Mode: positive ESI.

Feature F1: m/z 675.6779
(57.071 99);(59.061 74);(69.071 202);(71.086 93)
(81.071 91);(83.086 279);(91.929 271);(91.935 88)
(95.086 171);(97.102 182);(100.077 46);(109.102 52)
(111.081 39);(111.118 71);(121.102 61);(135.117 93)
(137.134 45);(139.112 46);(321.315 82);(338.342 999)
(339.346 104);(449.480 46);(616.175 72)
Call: Composition C44H87N2O2+; not identified further. A better scan would help confirm this. Estimated probability 0.95. tR 8.3 min.
Peak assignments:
  338.342 C22H44NO+
  321.315 C22H41O+
  139.112 C9H15O+
  137.134 C10H17+
  135.117 C10H15+
  121.102 C9H13+
  111.118 C8H15+
  109.102 C8H13+
  100.077 C5H10NO+
  97.102 C7H13+
  95.086 C7H11+
  83.086 C6H11+
  81.071 C6H9+
  71.086 C5H11+
  69.071 C5H9+
  59.061 C2H7N2+
  57.071 C4H9+

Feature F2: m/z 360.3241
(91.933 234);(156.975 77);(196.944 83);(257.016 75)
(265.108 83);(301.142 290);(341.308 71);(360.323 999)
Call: Composition C22H43NNaO+; not identified further. Another ion of the same compound would help confirm this. tR 8.3 min.

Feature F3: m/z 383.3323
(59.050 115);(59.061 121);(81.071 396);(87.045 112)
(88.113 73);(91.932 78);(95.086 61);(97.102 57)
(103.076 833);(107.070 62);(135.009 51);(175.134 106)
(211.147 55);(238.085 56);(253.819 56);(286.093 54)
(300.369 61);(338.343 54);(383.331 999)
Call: Composition C27H43O+; not identified further. A better scan would help confirm this. tR 8.3 min.

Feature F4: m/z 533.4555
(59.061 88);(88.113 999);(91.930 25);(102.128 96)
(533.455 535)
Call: Composition C32H62NaO4+; not identified further. Another ion of the same compound would help confirm this. Some main peaks are unassigned, so the spectrum may be mixed. tR 8.3 min.

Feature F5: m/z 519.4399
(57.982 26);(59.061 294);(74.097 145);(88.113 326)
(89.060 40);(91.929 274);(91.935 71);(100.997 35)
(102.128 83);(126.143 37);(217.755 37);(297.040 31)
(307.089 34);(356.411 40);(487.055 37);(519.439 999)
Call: Composition C31H60NaO4+; not identified further. Another ion of the same compound would help confirm this. Some main peaks are unassigned, so the spectrum may be mixed. tR 8.4 min.

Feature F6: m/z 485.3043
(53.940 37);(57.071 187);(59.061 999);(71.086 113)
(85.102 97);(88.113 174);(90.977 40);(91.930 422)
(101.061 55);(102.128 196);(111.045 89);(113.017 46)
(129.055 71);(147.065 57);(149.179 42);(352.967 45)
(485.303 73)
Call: Best ion formula, uncertain: C28H46KO4+. Another ion of the same compound would help confirm this. Some main peaks are unassigned, so the spectrum may be mixed. tR 8.4 min.

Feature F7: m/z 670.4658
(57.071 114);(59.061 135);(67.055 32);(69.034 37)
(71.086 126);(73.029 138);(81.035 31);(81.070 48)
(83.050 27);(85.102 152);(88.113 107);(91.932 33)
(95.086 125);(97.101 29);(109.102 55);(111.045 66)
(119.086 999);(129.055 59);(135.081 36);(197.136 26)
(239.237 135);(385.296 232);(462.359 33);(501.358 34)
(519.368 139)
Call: Likely formula C40H60O7 ([M+NH4]+, ion C40H64NO7+). Estimated probability 0.80. tR 8.4 min.
Peak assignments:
  519.368 C31H51O6+
  385.296 C22H41O5+
  239.237 C16H31O+
  129.055 C6H9O3+
  119.086 C9H11+
  111.045 C6H7O2+
  109.102 C8H13+
  95.086 C7H11+
  85.102 C6H13+
  81.070 C6H9+
  73.029 C3H5O2+
  71.086 C5H11+
  57.071 C4H9+

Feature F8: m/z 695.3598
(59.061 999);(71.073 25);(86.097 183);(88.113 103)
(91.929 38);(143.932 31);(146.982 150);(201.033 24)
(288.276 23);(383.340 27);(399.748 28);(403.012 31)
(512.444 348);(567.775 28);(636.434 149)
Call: Fragments with one fitting formula: 88.113 C5H14N+, 86.097 C5H12N+, 59.061 C2H7N2+. tR 8.4 min.

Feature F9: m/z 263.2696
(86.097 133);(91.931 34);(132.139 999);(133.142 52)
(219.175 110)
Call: Best ion formula, uncertain: C14H35N2O2+. Estimated probability 0.78. tR 8.4 min.
Peak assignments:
  132.139 C7H18NO+
  86.097 C5H12N+

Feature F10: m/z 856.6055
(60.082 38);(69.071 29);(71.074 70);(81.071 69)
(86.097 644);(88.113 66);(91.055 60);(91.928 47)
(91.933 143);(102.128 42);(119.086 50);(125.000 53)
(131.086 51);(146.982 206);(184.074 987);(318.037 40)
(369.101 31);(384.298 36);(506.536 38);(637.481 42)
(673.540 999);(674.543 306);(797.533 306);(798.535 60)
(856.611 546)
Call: Best ion formula, uncertain: C45H88NNaO10P+. Another ion of the same compound would help confirm this. Estimated probability 0.82. tR 8.5 min.
Peak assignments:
  856.611 C45H88NNaO10P+ precursor
  797.533 C42H79NaO10P+ (C3H9N lost)
  637.481 C34H70O8P+
  146.982 C2H5NaO4P+
  131.086 C10H11+
  119.086 C9H11+
  102.128 C6H16N+
  91.055 C7H7+
  88.113 C5H14N+
  86.097 C5H12N+
  81.071 C6H9+

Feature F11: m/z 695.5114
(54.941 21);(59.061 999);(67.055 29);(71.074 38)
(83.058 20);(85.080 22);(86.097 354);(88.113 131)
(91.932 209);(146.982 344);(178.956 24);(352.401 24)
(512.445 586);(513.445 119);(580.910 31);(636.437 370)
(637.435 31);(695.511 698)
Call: Likely formula C37H73N2O6P ([M+Na]+, ion C37H73N2NaO6P+). Estimated probability 0.79. tR 8.5 min.
Peak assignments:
  695.511 C37H73N2NaO6P+ precursor
  636.437 C34H64NNaO6P+ (C3H9N lost)
  146.982 C2H5NaO4P+
  88.113 C5H14N+
  86.097 C5H12N+
  59.061 C2H7N2+

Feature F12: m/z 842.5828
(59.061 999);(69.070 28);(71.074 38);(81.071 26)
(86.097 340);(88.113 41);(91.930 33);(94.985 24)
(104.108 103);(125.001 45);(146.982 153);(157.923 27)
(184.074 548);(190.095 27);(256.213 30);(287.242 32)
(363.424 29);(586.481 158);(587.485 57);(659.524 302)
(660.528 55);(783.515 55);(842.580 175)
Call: Fragments with one fitting formula: 104.108 C5H14NO+, 86.097 C5H12N+, 59.061 C2H7N2+. tR 8.5 min.

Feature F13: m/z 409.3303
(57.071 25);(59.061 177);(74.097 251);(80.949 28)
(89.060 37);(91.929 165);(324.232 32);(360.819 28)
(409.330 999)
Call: Fragments with one fitting formula: 89.060 C4H9O2+, 74.097 C4H12N+, 59.061 C2H7N2+, 57.071 C4H9+. tR 8.5 min.

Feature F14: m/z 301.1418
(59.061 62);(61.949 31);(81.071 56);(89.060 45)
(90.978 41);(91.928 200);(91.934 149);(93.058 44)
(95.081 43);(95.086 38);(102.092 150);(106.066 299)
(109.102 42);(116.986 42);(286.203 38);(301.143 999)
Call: Fragments with one fitting formula: 109.102 C8H13+, 106.066 C7H8N+, 95.086 C7H11+, 89.060 C4H9O2+, 81.071 C6H9+, 59.061 C2H7N2+. tR 8.5 min.

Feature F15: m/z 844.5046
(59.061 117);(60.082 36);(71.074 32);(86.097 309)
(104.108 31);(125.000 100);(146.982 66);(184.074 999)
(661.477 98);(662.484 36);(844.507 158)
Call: Fragments with one fitting formula: 86.097 C5H12N+, 59.061 C2H7N2+. tR 8.5 min.

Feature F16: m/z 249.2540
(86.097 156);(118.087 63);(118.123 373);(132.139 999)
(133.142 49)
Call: Fragments with one fitting formula: 132.139 C7H18NO+, 118.123 C6H16NO+. tR 8.5 min.

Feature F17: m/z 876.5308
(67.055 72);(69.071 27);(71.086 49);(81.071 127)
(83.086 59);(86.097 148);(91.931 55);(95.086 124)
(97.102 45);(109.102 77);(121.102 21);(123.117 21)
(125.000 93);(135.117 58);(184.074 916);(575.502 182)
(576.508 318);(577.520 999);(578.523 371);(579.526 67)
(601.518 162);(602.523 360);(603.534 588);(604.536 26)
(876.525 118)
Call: Fragments with one fitting formula: 109.102 C8H13+, 95.086 C7H11+, 86.097 C5H12N+, 83.086 C6H11+, 81.071 C6H9+, 67.055 C5H7+. tR 8.5 min.

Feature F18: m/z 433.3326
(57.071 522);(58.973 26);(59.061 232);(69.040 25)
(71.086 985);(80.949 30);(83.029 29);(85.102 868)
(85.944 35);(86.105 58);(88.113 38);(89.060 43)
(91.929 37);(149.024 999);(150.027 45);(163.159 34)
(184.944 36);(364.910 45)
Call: Likely formula C27H44O4 ([M+H]+, ion C27H45O4+). Estimated probability 0.91. tR 8.5 min.
Ranked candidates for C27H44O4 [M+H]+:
  0.14 CC(C)CCCCCCCOC(=O)c1ccccc1C(=O)OCCCCCCC(C)C
  0.09 2-O-decyl 1-O-nonyl benzene-1,2-dicarboxylate, CCCCCCCCCCOC(=O)c1ccccc1C(=O)OCCCCCCCCC
  0.77 not listed
Peak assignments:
  149.024 C8H5O3+
  85.102 C6H13+
  71.086 C5H11+
  57.071 C4H9+

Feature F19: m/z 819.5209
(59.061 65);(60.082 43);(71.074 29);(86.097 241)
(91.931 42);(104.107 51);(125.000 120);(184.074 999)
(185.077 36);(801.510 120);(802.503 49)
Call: Losses from the precursor: H2O to 801.510. Fragments with one fitting formula: 104.107 C5H14NO+, 86.097 C5H12N+, 59.061 C2H7N2+. tR 8.5 min.

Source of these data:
Organism or sample type: Homo sapiens
MS platform: Q-Exactive
Preparation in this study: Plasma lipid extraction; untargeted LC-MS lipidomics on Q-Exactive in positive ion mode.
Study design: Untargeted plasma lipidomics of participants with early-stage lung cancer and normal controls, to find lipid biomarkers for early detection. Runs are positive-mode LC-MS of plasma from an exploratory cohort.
Material: plasma
Method: positive mode LC-MS, Q-Exactive
Clinical group: normal control
Title: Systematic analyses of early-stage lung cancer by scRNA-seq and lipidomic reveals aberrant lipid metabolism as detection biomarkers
